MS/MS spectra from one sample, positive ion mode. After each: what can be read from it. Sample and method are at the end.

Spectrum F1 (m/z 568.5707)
strong, above 30% of base peak:
282.2801 [C18H36NO+], 300.2901 [C18H38NO2+], 568.5693 [precursor]
medium, 5-30%:
90.0624, 247.2433 [C18H31+], 265.2448, 265.2670, 270.2832 [C17H36NO+], 299.3014, 301.3151 [C19H41O2+], 310.3104 [C20H40NO+], 312.3290 [C20H42NO+], 328.3344, 330.2489, 547.5089, 551.4850, 565.3178, 565.4434, 565.5626, 566.4211, 566.4479, 566.5881
-> Best ion formula, uncertain: C36H74NO3+. This scan alone may not settle the call. Confidence 0.80. RT 13.6 min.

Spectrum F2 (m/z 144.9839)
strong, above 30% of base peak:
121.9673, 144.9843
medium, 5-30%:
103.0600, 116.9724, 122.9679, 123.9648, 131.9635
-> Best ion formula, uncertain: C5H2N2NaS+. This scan alone may not settle the call. Some main peaks are unassigned, so the spectrum may be mixed. RT 13.6 min.

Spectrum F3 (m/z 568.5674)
strong, above 30% of base peak:
282.2829 [C18H36NO+], 568.5684 [precursor]
medium, 5-30%:
252.2691 [C17H34N+], 265.2556 [C18H33O+], 266.2873 [C18H36N+], 267.2954, 271.2841, 281.2950, 283.2841, 284.2956 [C18H38NO+], 300.2897 [C18H38NO2+], 301.2952, 309.3262, 310.3159 [C20H40NO+], 312.3243, 327.3426, 445.4414, 534.5366, 565.4261, 565.5806, 566.4592, 566.5485
-> Best ion formula, uncertain: C36H74NO3+. Confidence 0.68. RT 13.6 min.

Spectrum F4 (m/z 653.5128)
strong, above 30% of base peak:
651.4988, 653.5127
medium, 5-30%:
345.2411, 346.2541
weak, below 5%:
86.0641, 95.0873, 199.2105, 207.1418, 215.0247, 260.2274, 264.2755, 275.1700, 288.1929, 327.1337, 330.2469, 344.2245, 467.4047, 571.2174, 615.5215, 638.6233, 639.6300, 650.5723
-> Best ion formula, uncertain: C40H70NaO5+. Another ion of the same compound would help confirm this. RT 13.7 min.

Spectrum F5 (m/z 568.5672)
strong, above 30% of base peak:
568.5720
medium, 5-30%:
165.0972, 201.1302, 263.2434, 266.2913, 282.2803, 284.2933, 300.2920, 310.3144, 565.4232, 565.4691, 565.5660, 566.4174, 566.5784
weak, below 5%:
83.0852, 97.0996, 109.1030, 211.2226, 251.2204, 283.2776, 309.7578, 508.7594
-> Best ion formula, uncertain: C36H74NO3+. This scan alone may not settle the call. RT 13.7 min.

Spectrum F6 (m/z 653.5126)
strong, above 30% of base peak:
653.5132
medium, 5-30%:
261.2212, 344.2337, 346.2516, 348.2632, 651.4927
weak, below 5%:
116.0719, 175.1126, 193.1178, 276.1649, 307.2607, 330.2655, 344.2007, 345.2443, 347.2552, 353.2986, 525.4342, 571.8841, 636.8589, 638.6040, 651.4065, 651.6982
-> Best ion formula, uncertain: C40H70NaO5+. Another ion of the same compound would help confirm this. RT 13.7 min.

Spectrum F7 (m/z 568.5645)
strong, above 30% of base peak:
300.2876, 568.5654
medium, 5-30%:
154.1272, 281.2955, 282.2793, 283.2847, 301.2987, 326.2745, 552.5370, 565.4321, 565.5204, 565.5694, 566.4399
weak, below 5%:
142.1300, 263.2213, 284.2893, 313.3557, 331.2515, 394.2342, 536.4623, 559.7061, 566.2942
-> Best ion formula, uncertain: C36H74NO3+. This scan alone may not settle the call. RT 13.8 min.

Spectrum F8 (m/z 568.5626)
strong, above 30% of base peak:
282.2815 [C18H36NO+], 300.2893 [C18H38NO2+], 568.5653 [precursor]
medium, 5-30%:
258.1643, 259.1629, 265.2687, 283.2834, 310.3131 [C20H40NO+], 550.5638 [C36H72NO2+ loss of H2O], 565.4255
weak, below 5%:
79.0550 [C6H7+], 239.1646, 243.1331, 252.2658, 255.2830, 264.2665, 270.1634, 329.3276, 494.3296, 531.2892, 565.5345, 566.4205
-> Best ion formula, uncertain: C36H74NO3+. This scan alone may not settle the call. Confidence 0.77. RT 13.8 min.

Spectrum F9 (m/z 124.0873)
strong, above 30% of base peak:
124.0870 [precursor]
weak, below 5%:
82.0645 [C5H8N+ loss of CH2N2], 82.9452
-> C6H10N3+; most likely C6H9N3 as [M+H]+. No structure assigned. This scan alone may not settle the call. Confidence 0.85. RT 13.8 min.
Possible structures for C6H9N3 [M+H]+ (probability): 2-amino-4,6-dimethylpyrimidine, Cc1cc(C)nc(N)n1 (0.36) | 2,5-dimethylpyrimidin-4-amine, Cc1ncc(C)c(N)n1 (0.05) | 2,4,6-trimethyl-1,3,5-triazine, Cc1nc(C)nc(C)n1 (0.03) | something else (0.56)

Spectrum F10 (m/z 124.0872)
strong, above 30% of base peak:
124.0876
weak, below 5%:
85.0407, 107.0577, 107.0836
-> Best ion formula, uncertain: C6H10N3+. RT 13.8 min.

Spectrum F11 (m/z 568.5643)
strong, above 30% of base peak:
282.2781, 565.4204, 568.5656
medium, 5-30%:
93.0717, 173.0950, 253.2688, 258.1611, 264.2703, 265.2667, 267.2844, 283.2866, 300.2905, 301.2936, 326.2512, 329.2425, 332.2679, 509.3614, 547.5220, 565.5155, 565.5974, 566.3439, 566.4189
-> Best ion formula, uncertain: C36H74NO3+. This scan alone may not settle the call. RT 13.9 min.

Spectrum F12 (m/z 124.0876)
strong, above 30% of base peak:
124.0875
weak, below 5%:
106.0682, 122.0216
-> Best ion formula, uncertain: C6H10N3+. This scan alone may not settle the call. RT 14.0 min.

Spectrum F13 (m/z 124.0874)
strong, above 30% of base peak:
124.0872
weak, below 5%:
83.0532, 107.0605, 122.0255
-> C6H10N3+; most likely C6H9N3 as [M+H]+. No structure assigned. RT 14.0 min.

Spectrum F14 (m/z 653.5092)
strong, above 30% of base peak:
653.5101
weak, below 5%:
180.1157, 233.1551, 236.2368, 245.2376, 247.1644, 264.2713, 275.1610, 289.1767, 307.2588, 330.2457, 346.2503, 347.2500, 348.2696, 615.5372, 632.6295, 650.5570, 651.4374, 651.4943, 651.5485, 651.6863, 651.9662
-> Best ion formula, uncertain: C40H70NaO5+. Another ion of the same compound would help confirm this. RT 14.0 min.

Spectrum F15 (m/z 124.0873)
strong, above 30% of base peak:
124.0876 [precursor]
weak, below 5%:
83.0592 [C4H7N2+ loss of C2H3N], 100.9465
-> The ion is C6H10N3+. This scan alone may not settle the call. Confidence 0.98. RT 14.1 min.

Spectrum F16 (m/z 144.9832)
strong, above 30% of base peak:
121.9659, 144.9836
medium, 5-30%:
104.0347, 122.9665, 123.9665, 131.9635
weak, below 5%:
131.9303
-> Best ion formula, uncertain: C5H2N2NaS+. This scan alone may not settle the call. Some main peaks are unassigned, so the spectrum may be mixed. RT 14.1 min.

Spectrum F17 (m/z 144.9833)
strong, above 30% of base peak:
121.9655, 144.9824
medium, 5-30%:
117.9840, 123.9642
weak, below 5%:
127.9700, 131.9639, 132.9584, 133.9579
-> Likely inorganic or metal-containing ion. Confidence 0.80. RT 14.2 min.

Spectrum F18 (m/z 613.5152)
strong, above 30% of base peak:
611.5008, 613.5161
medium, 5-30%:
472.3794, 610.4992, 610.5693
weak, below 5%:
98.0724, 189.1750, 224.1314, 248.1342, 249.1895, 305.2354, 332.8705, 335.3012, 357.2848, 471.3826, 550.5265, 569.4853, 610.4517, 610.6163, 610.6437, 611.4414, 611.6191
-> Best ion formula, uncertain: C40H69O4+. This scan alone may not settle the call. RT 14.2 min.

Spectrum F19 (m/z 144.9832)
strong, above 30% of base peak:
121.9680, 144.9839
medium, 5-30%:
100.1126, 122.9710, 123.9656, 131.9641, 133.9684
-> Likely inorganic or metal-containing ion. Confidence 0.80. RT 14.2 min.

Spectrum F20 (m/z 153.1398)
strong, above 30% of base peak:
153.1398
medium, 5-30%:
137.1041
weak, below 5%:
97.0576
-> Best ion formula, uncertain: C9H17N2+. This scan alone may not settle the call. RT 14.3 min.

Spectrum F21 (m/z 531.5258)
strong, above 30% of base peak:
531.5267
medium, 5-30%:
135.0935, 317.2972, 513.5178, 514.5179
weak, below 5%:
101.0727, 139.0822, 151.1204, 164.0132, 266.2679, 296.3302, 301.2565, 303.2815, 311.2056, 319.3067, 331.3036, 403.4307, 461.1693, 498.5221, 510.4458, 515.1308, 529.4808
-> Mass differences fit H2O to 513.5178. By mass alone: 101.0727 C4H9N2O+. No formula scored well. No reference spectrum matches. RT 14.3 min.

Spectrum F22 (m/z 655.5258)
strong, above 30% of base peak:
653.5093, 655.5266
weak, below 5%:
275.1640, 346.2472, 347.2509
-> Best ion formula, uncertain: C40H72NaO5+. This scan alone may not settle the call. RT 14.3 min.

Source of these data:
Sample origin: Mus musculus
Instrument: maXis
Extract: ethanol-water (9:1)
Strain: C57Bl/6
Health: NASH, HCC, CD8KO
Genotype: Cd8a knockout
Time: 11 months
Treatment: high-fat diet
Material: feces
Method: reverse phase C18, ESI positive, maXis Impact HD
Antibiotics: none
Study: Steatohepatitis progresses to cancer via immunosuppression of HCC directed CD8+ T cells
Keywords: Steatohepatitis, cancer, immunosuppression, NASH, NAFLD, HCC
